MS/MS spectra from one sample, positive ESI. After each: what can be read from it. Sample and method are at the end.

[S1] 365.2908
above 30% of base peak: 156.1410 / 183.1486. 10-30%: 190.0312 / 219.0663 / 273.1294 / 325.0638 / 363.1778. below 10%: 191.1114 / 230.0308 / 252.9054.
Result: Composition C20H37N4O2+; not identified further. This scan alone may not settle the call. Some main peaks are unassigned, so the spectrum may be mixed. Elutes at 1.7 min.

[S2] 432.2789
above 30% of base peak: 89.0586 [C4H9O2+ from *CCOCCO] / 133.0850 [C6H13O3+ from *CCOCCOCCO] / 177.1102 / 415.2536 [C18H39O10+]. 10-30%: 221.1377 [C10H21O5+ from *CCOCCOCCOCCOCCO] / 239.1490 [C10H23O6+ from *OCCOCCOCCOCCOCCO] / 432.2845. below 10%: 103.0372 / 205.0946 / 371.2251 [C16H35O9+ from *OCCOCCOCCOCCOCCOCCOCCOCCO].
Result: [M+NH4]+ of C18H38O10, probably Nonaethylene glycol, OCCOCCOCCOCCOCCOCCOCCOCCOCCO. Class: Organooxygen compounds. Elutes at 0.7 min.
Candidates for C18H38O10 [M+NH4]+, with the chance of each: Nonaethylene glycol, OCCOCCOCCOCCOCCOCCOCCOCCOCCO (73%); other (27%)

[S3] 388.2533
above 30% of base peak: 89.0602 [C4H9O2+ from *CCOCCO] / 133.0847 [C6H13O3+ from *CCOCCOCCO] / 177.1114 [C8H17O4+ from *CCOCCOCCOCCO] / 371.2271 [C16H35O9+]. 10-30%: 283.1736 [C12H27O7+ from *OCCOCCOCCOCCOCCOCCO]. below 10%: 107.0711 [C4H11O3+ from *OCCOCCO] / 134.0876 / 221.1366 / 327.1995 [C14H31O8+ from *OCCOCCOCCOCCOCCOCCOCCO] / 372.2234 [C15H34NO9+].
Result: [M+NH4]+ of C16H34O9, probably Octaethylene glycol, OCCOCCOCCOCCOCCOCCOCCOCCO. Class: Organooxygen compounds. Elutes at 0.6 min.
Candidates for C16H34O9 [M+NH4]+, with the chance of each: Octaethylene glycol, OCCOCCOCCOCCOCCOCCOCCOCCO (89%); other (11%)

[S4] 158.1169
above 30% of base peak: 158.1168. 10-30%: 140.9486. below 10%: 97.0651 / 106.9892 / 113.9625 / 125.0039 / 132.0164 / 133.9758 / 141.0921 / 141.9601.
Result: Tentative composition C8H16NO2+. Elutes at 0.6 min.

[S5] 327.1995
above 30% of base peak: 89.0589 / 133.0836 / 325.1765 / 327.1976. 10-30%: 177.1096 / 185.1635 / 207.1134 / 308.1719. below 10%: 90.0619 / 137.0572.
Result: Tentative composition C14H31O8+. Some main peaks are unassigned, so the spectrum may be mixed. Elutes at 0.6 min.

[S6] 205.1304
above 30% of base peak: 178.1187 [C9H17NNaO+] / 205.1308 [precursor]. below 10%: 125.0607 / 131.9711 / 142.9673 / 164.0800 / 177.0598 / 178.9959 / 185.9208 / 196.1317.
Result: Composition C10H18N2NaO+; not identified further. This scan alone may not settle the call. Elutes at 1.4 min.

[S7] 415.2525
above 30% of base peak: 89.0599 [C4H9O2+ from *CCOCCO] / 133.0871. 10-30%: 177.1128 [C8H17O4+ from *CCOCCOCCOCCO] / 371.2318 / 415.2549 [precursor]. below 10%: 165.0211 / 221.1217 / 283.1788 / 370.0908 / 413.1799.
Result: [M+H]+ of C18H38O10, probably Nonaethylene glycol, OCCOCCOCCOCCOCCOCCOCCOCCOCCO. Elutes at 0.6 min.
Candidates for C18H38O10 [M+H]+, with the chance of each: Nonaethylene glycol, OCCOCCOCCOCCOCCOCCOCCOCCOCCO (82%); OCCOCCOCCOCC(COCCO)COCCOCCOCCO (3%); other (15%)

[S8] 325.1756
above 30% of base peak: 83.0861 [C6H11+] / 126.0881 / 136.0729 / 164.0683 / 182.0819 [C9H12NO3+]. 10-30%: 165.0693 / 200.0904 [C9H14NO4+] / 208.0283 / 225.0424 / 323.1973.
Result: Tentative composition C16H25N2O5+. Elutes at 1.5 min.
Candidates for C16H24N2O5 [M+H]+, with the chance of each: CC(C)CC(NC(=O)C(O)C(N)Cc1ccc(O)cc1)C(=O)O (7%); O=C(NCCCCCCO)ON1C(=O)C2C3CCC(C3)C2C1=O (3%); other (90%)

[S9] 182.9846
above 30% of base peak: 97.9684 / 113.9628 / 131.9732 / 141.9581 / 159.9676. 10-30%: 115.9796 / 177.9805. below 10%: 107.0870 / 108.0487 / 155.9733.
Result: Likely inorganic or metal-containing ion. Elutes at 1.0 min.

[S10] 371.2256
above 30% of base peak: 89.0594 [C4H9O2+ from *CCOCCO] / 133.0854 [C6H13O3+ from *CCOCCOCCO] / 177.1106 [C8H17O4+ from *CCOCCOCCOCCO]. 10-30%: 134.0920 / 371.2287 [precursor]. below 10%: 87.0427 [C4H7O2+] / 101.0602 [C5H9O2+] / 107.0684 / 129.0534 [C6H9O3+] / 147.0649 [C6H11O4+].
Result: [M+H]+ of C16H34O9, probably Octaethylene glycol, OCCOCCOCCOCCOCCOCCOCCOCCO. Class: Organooxygen compounds. Elutes at 0.6 min.
Candidates for C16H34O9 [M+H]+, with the chance of each: Octaethylene glycol, OCCOCCOCCOCCOCCOCCOCCOCCO (88%); other (12%)

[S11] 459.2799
above 30% of base peak: 89.0594 [C4H9O2+ from *CCOCCO] / 133.0851 [C6H13O3+ from *CCOCCOCCO]. 10-30%: 88.1148 / 147.0658 [C6H11O4+] / 177.1104 [C8H17O4+ from *CCOCCOCCOCCO] / 456.2235. below 10%: 170.1201 / 178.1086 / 393.2142 / 415.2550 [C18H39O10+].
Result: [M+H]+ of C20H42O11, probably decaethylene glycol, OCCOCCOCCOCCOCCOCCOCCOCCOCCOCCO. Class: Organooxygen compounds. Elutes at 0.7 min.
Candidates for C20H42O11 [M+H]+, with the chance of each: decaethylene glycol, OCCOCCOCCOCCOCCOCCOCCOCCOCCOCCO (82%); other (18%)

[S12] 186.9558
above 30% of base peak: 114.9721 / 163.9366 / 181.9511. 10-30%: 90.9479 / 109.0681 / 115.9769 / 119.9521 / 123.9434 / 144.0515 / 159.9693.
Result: Likely inorganic or metal-containing ion. Elutes at 1.4 min.

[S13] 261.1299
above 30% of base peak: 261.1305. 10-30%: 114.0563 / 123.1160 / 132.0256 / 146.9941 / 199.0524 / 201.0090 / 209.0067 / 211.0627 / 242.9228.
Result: Composition C10H22NaO6+; not identified further. This ion alone may not settle the call. Some main peaks are unassigned, so the spectrum may be mixed. Elutes at 1.4 min.

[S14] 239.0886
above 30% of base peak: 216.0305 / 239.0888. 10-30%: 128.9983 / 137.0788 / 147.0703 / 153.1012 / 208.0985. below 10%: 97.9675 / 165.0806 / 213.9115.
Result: No annotation. Elutes at 1.0 min.

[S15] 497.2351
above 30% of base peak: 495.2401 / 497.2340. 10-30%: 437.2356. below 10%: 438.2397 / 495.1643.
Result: Tentative composition C20H42KO11+. This ion alone may not settle the call. Elutes at 1.2 min.

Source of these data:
Source: Homo sapiens
Instrument: maXis
Study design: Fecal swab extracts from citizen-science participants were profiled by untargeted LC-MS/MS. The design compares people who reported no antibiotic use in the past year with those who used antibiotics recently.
Material: feces (swab extract)
Extract: 90% ethanol
Method: RP C18 LC-MS/MS positive, maXis qTOF
Project: AMG 500 antibiotics 09222016
Accession: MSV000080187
